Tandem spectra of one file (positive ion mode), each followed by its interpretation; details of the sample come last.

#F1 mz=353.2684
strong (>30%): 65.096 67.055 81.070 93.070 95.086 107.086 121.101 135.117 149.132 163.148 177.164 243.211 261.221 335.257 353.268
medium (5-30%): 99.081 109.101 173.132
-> A weak lead: MG 18:3, C21H36O4, [M+H]+. Confidence 0.56. It comes off at 22.3 min.
Fragment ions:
- 67.055 C5H7+
- 81.070 C6H9+
- 93.070 C7H9+
- 95.086 C7H11+
- 99.081 C6H11O+
- 107.086 C8H11+
- 109.101 C8H13+
- 121.101 C9H13+
- 135.117 C10H15+
- 149.132 C11H17+
- 163.148 C12H19+
- 173.132 C13H17+
- 177.164 C13H21+
- 243.211 C18H27+
- 261.221 C18H29O+ (C3H8O3 lost)
- 335.257 C21H35O3+ (H2O lost)
- 353.268 precursor

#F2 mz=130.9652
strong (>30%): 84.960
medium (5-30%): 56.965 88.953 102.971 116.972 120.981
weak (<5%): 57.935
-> Reads as inorganic or metal-containing ion. Confidence 0.80. It comes off at 22.3 min.

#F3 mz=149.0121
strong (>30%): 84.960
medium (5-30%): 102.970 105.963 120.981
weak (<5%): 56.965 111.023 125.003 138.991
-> Reads as calcium adduct ion (CaC3H9O4+). Confidence 0.72. It comes off at 22.3 min.

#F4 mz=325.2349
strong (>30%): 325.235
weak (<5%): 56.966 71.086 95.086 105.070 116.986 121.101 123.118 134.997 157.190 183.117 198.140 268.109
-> Composition C17H34NaO4+; not identified further. Another ion of the same compound would help confirm this. It comes off at 22.3 min.

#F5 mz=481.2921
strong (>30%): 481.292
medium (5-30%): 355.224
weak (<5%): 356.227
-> Tentative composition C28H42NaO5+. Confidence 0.81. It comes off at 22.3 min.
Fragment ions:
- 355.224 C21H32NaO3+
- 481.292 precursor
Possible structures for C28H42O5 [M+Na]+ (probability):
- Chaxine B, CC(C)C(C)C=CC(C)C1CCC2C(=CC(=O)OC3(C)CCC(O)CC3=O)C(=O)CCC21C 0.11
- something else 0.89

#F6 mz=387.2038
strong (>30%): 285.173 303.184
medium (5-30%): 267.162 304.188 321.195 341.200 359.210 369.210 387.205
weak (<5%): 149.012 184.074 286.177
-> Neutral losses: CO to 359.210, CH2O2 to 341.200. It comes off at 22.3 min.

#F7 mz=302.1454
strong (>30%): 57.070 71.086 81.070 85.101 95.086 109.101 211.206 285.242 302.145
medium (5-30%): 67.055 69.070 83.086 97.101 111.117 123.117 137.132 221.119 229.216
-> Low-mass fragments fit 97.101 C7H13+, 95.086 C7H11+, 85.101 C6H13+, 83.086 C6H11+, 81.070 C6H9+, 71.086 C5H11+, 69.070 C5H9+, 67.055 C5H7+, 57.070 C4H9+. It comes off at 22.4 min.

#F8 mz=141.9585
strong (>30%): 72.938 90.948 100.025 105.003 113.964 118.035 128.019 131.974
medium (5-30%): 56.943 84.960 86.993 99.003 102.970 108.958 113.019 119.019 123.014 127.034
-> Reads as iron adduct ion (FeC3H4NO2+). Confidence 0.93. It comes off at 22.4 min.

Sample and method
Species: Pavona decussata
Instrument: ThermoTM Q-ExactiveTM mass spectrometer
Preparation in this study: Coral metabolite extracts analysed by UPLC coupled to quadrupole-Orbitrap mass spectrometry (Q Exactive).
Material: coral
Title: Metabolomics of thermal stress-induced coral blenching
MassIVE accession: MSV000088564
